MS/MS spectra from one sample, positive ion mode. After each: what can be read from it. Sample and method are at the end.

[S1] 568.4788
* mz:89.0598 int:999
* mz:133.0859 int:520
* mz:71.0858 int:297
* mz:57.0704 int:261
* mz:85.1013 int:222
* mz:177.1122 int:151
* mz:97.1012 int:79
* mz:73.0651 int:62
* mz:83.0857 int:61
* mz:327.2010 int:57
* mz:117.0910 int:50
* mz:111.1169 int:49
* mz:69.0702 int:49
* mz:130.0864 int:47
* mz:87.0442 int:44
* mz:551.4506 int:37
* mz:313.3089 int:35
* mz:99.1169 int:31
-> [M+NH4]+ of C30H62O8; a weak lead is CCCCCCCCCCCCCCCCOCCOCCOCCOCCOCCOCCOCCO or something close to it. Likely class: Organooxygen compounds. It comes off at 2.9 min.
Ranked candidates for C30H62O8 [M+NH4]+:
- CCCCCCCCCCCCCCCCOCCOCCOCCOCCOCCOCCOCCO (0.65)
- none of these (0.35)

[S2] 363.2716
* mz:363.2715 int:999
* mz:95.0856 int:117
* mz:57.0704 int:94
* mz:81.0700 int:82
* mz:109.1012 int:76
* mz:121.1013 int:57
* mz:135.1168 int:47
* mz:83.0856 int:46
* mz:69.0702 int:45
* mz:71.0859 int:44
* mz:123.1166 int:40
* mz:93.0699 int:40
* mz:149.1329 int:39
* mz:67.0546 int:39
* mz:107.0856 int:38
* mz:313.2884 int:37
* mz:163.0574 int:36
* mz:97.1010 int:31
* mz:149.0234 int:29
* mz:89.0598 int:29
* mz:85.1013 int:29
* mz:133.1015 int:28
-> Fragments with one fitting formula: 121.1013 C9H13+, 109.1012 C8H13+, 95.0856 C7H11+, 81.0700 C6H9+, 57.0704 C4H9+. No confident formula. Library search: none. It comes off at 2.9 min.

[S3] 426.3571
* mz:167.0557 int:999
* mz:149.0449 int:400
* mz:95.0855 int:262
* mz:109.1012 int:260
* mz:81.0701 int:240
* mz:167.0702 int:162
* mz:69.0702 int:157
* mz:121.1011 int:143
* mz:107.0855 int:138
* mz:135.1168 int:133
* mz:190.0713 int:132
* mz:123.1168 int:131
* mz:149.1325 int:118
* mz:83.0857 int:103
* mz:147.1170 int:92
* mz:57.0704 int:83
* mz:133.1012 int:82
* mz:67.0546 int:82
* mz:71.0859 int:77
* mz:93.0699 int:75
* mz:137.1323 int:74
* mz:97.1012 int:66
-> Fragments with one fitting formula: 149.0449 C5H9O5+, 109.1012 C8H13+, 95.0855 C7H11+, 81.0701 C6H9+, 69.0702 C5H9+. No confident formula. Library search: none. It comes off at 2.9 min.

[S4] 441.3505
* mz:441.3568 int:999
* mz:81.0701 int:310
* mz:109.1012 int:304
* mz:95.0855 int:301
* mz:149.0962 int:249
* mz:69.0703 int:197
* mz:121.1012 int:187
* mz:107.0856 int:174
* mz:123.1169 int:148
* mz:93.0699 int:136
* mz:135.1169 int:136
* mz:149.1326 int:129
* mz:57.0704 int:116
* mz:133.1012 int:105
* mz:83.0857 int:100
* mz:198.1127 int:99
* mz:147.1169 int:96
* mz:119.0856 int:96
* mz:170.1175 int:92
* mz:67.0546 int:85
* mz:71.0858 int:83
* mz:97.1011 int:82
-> Fragments with one fitting formula: 149.0962 C10H13O+, 109.1012 C8H13+, 95.0855 C7H11+, 81.0701 C6H9+, 69.0703 C5H9+. Tentative formulas, best first: C25H49N2O2S+ 0.11. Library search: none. It comes off at 3.0 min.

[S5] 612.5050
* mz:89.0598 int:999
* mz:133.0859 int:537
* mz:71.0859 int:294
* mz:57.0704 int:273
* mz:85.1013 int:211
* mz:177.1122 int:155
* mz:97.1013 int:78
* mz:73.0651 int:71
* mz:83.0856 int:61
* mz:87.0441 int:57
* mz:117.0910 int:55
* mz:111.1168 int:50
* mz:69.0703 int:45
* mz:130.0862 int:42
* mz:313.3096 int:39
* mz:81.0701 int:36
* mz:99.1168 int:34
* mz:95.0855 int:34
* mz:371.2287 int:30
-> [M+NH4]+ of C32H66O9; a weak lead is CCCCCCCCCCCCOCCOCCOCCOCCOCCOCCOCCOCCOCCCC or something close to it. Likely class: Organooxygen compounds. It comes off at 2.9 min.
Ranked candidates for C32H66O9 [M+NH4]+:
- CCCCCCCCCCCCOCCOCCOCCOCCOCCOCCOCCOCCOCCCC (0.64)
- CCCCCCCCCCCCCCCCOCCOCCOCCOCCOCCOCCOCCOCCO (0.04)
- none of these (0.32)

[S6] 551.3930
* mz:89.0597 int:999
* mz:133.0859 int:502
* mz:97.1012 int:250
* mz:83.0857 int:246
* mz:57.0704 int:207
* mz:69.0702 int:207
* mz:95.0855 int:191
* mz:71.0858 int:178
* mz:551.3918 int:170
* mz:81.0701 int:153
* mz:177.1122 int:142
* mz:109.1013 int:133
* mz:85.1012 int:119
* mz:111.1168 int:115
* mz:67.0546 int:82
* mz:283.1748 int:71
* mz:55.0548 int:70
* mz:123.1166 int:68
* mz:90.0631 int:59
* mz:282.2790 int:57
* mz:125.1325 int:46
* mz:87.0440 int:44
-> Fragments with one fitting formula: 133.0859 C6H13O3+, 97.1012 C7H13+, 89.0597 C4H9O2+, 83.0857 C6H11+, 57.0704 C4H9+. Tentative formulas, best first: C32H55O7+ 0.56. The first would be C32H54O7 as [M+H]+. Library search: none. It comes off at 2.9 min.

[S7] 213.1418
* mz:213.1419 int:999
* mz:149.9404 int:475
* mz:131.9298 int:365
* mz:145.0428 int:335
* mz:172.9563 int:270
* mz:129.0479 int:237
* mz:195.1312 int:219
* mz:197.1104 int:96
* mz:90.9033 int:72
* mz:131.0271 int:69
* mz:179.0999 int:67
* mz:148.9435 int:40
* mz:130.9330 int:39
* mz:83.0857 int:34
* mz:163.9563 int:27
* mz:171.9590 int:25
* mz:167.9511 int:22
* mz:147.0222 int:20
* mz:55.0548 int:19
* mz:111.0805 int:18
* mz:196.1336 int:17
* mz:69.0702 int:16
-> Mass differences fit H2O to 195.1312. Fragments with one fitting formula: 83.0857 C6H11+. No confident formula. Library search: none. It comes off at 2.9 min.

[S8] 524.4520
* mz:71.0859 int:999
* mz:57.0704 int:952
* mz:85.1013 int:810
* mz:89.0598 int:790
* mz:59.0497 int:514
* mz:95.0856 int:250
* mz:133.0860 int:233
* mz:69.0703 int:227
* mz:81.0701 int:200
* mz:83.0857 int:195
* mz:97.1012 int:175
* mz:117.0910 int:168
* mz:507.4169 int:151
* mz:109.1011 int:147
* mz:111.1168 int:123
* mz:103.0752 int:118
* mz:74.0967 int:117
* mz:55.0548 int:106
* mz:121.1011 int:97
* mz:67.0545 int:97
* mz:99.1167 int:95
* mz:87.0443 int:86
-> Likely formula C28H58O7 ([M+NH4]+, ion C28H62NO7+). Likely class: Organooxygen compounds. It comes off at 2.9 min.
Ranked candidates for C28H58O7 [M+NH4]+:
- CCCCCCCCCCCCCCCCOCCOCCOCCOCCOCCOCCO (0.49)
- none of these (0.51)

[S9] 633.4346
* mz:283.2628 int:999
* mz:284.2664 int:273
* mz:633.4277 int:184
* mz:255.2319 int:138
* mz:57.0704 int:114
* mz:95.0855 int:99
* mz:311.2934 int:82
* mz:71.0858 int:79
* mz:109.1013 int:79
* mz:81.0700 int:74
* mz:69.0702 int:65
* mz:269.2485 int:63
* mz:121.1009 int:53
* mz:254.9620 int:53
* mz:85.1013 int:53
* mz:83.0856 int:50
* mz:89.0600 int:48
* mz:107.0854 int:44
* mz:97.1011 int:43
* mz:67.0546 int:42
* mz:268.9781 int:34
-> [M+K]+ of C32H66O9; a weak lead is CCCCCCCCCCCCOCCOCCOCCOCCOCCOCCOCCOCCOCCCC or something close to it. Likely class: Organooxygen compounds. Another ion of the same compound would help confirm this. It comes off at 2.9 min.

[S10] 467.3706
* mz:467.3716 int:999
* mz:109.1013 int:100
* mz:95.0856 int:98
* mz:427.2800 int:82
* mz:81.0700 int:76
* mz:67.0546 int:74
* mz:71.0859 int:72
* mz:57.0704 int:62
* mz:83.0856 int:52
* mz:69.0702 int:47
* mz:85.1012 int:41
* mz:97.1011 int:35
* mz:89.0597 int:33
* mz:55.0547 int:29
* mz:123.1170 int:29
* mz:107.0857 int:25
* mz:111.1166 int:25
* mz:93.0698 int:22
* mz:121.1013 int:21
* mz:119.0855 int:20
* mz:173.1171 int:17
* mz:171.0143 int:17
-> Tentative composition C28H51O5+. It comes off at 3.0 min.

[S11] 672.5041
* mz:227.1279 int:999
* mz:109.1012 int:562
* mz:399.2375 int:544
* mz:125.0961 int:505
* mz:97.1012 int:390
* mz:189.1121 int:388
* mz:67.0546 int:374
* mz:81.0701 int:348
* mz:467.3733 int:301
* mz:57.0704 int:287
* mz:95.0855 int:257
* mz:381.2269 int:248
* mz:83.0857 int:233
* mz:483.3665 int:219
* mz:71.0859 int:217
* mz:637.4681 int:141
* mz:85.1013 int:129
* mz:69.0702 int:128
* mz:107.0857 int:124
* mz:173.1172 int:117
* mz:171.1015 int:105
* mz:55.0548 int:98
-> Mass differences fit H2O + NH3 to 637.4681. Tentative composition C37H70NO9+. It comes off at 3.0 min.

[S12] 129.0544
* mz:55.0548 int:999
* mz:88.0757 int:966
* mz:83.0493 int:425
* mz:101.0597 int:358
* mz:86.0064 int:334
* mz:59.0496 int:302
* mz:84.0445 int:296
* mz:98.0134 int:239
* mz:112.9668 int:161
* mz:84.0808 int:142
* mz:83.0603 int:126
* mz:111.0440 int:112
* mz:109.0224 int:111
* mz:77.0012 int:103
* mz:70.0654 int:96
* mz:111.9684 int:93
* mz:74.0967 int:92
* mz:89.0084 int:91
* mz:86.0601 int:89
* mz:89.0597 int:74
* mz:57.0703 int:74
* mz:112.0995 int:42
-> Mass differences fit CO to 101.0597, CH5N to 98.0134, CH2O2 to 83.0493, C2H2O3 to 55.0548. Fragments with one fitting formula: 101.0597 C5H9O2+, 84.0445 C4H6NO+, 83.0493 C5H7O+, 59.0496 C3H7O+, 55.0548 C4H7+. No confident formula. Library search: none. It comes off at 3.0 min.

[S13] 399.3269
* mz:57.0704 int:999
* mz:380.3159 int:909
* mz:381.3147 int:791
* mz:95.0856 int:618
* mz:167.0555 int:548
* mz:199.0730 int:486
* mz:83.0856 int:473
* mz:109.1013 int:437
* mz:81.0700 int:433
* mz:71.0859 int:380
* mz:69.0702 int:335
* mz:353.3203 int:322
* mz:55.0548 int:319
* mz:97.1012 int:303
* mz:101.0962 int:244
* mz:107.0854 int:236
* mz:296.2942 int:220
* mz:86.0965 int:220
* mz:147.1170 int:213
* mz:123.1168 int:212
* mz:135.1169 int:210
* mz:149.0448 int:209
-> Fragments with one fitting formula: 109.1013 C8H13+, 95.0856 C7H11+, 83.0856 C6H11+, 81.0700 C6H9+, 57.0704 C4H9+. No confident formula. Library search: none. It comes off at 2.9 min.

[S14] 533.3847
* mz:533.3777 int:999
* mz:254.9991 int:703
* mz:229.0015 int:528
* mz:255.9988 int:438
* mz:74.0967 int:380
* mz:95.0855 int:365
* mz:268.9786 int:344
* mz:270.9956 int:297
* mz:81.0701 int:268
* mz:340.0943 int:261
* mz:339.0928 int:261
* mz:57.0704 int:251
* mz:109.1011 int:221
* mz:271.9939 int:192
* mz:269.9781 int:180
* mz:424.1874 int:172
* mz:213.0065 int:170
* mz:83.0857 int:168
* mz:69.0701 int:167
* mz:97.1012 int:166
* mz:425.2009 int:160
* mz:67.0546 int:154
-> Fragments with one fitting formula: 109.1011 C8H13+, 95.0855 C7H11+, 81.0701 C6H9+, 74.0967 C4H12N+, 57.0704 C4H9+. No confident formula. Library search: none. It comes off at 2.9 min.

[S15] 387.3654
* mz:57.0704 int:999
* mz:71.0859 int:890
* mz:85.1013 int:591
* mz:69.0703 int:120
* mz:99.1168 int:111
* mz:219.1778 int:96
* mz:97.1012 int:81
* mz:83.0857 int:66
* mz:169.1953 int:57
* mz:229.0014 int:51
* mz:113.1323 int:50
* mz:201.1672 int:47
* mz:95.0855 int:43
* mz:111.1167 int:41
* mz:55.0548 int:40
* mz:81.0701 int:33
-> Likely formula C24H50OS ([M+H]+, ion C24H51OS+). It comes off at 3.0 min.
Ranked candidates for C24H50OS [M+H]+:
- 1-dodecylsulfinyldodecane, CCCCCCCCCCCCS(=O)CCCCCCCCCCCC (0.49)
- 5-dodecan-5-ylsulfinyldodecane, CCCCCCCC(CCCC)S(=O)C(CCCC)CCCCCCC (0.06)
- none of these (0.45)

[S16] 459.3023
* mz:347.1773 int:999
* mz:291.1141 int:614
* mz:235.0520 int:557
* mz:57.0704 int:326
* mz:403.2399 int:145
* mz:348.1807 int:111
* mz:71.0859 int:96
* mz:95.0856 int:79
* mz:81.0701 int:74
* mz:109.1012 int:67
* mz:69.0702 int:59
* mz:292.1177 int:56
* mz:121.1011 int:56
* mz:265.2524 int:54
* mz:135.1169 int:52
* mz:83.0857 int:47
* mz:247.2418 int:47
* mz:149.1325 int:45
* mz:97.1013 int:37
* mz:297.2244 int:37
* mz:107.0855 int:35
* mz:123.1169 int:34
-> Mass differences fit C4H8 to 403.2399. Likely formula C28H43O3P ([M+H]+, ion C28H44O3P+). It comes off at 3.0 min.
Ranked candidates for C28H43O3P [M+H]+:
- bis(2,4-ditert-butylphenyl) hydrogen phosphite, CC(C)(C)c1ccc(OP(O)Oc2ccc(C(C)(C)C)cc2C(C)(C)C)c(C(C)(C)C)c1 (0.15)
- bis(3,4-ditert-butylphenyl) hydrogen phosphite, CC(C)(C)c1ccc(OP(O)Oc2ccc(C(C)(C)C)c(C(C)(C)C)c2)cc1C(C)(C)C (0.03)
- none of these (0.82)

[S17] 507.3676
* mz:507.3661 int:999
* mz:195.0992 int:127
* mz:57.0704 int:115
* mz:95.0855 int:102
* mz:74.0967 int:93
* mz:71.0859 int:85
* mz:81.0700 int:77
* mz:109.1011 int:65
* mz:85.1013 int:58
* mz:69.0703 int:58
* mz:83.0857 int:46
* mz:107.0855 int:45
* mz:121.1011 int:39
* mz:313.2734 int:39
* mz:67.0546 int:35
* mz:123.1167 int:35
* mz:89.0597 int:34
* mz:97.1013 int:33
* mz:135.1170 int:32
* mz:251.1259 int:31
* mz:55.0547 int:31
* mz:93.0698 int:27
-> Tentative composition C30H51O6+. It comes off at 2.9 min.

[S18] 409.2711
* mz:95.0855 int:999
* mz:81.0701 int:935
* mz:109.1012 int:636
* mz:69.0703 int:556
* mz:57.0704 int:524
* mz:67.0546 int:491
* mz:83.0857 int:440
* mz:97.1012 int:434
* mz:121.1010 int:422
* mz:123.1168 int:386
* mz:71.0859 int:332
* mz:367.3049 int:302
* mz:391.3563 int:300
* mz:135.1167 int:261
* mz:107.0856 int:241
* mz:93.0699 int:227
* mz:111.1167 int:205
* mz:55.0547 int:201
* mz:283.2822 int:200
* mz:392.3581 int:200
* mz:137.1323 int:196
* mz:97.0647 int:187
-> Likely Di(2-ethylhexyl) adipate, CCCCC(CC)COC(=O)CCCCC(=O)OCC(CC)CCCC (C22H42O4, [M+K]+). Likely class: Fatty Acyls. Another ion of the same compound would help confirm this. It comes off at 2.9 min.

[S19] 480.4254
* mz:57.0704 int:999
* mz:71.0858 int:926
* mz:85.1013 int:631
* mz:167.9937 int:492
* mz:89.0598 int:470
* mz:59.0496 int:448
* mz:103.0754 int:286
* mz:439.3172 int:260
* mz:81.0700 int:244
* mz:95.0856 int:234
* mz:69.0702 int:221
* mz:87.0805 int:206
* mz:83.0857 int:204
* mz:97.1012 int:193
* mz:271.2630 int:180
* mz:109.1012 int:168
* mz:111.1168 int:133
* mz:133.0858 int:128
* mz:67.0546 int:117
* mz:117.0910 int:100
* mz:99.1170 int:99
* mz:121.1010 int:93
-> [M+NH4]+ of C26H54O6; a weak lead is CCCCCCCCCCCCCOCC(C)OCC(C)OCC(C)OCCOCCO or something close to it. It comes off at 2.9 min.
Ranked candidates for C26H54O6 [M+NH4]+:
- CCCCCCCCCCCCCOCC(C)OCC(C)OCC(C)OCCOCCO (0.35)
- CCCCCCCCCCCCCCOCC(C)OCC(C)OCCOCCOCCO (0.05)
- none of these (0.60)

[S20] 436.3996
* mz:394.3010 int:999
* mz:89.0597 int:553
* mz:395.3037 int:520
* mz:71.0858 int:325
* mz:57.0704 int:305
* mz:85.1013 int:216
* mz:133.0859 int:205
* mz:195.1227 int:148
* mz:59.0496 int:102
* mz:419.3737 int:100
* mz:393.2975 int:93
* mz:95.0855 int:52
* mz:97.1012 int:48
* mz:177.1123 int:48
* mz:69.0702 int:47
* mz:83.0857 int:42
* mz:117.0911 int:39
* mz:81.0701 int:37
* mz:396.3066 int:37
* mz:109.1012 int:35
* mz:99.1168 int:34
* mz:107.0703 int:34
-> Mass differences fit NH3 to 419.3737. Likely formula C24H50O5 ([M+NH4]+, ion C24H54NO5+). Likely class: Organooxygen compounds. It comes off at 2.9 min.
Ranked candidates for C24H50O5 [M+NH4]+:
- 2-[2-[2-(2-hexadecoxyethoxy)ethoxy]ethoxy]ethanol, CCCCCCCCCCCCCCCCOCCOCCOCCOCCO (0.48)
- none of these (0.52)

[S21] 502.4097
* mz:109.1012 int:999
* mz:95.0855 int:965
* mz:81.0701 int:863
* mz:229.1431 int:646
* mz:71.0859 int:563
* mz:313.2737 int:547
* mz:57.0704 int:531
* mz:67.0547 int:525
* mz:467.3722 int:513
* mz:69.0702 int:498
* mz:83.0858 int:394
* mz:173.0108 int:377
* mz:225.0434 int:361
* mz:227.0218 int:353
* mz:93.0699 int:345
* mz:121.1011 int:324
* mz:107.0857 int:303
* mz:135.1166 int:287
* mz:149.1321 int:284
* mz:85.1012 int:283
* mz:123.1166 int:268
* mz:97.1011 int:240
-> Mass differences fit H2O + NH3 to 467.3722. Tentative composition C26H57NNaO6+. Another ion of the same compound would help confirm this. It comes off at 2.9 min.

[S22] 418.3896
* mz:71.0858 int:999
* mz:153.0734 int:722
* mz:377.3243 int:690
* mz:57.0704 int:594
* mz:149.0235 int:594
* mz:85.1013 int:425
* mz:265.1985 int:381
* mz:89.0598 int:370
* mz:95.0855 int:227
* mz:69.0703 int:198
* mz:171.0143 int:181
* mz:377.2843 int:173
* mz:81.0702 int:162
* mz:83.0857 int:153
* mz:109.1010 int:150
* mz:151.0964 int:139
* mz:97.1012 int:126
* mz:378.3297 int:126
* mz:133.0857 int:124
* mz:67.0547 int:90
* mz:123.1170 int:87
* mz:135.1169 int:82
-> Tentative composition C24H52NO4+. Another ion of the same compound would help confirm this. It comes off at 3.0 min.

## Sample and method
MS platform: Q Exactive
Run type: blank
Method: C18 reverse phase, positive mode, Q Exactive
Data set: ONR Primary - plasma
Tags: sleep, GNPS, plasma, metabolomics
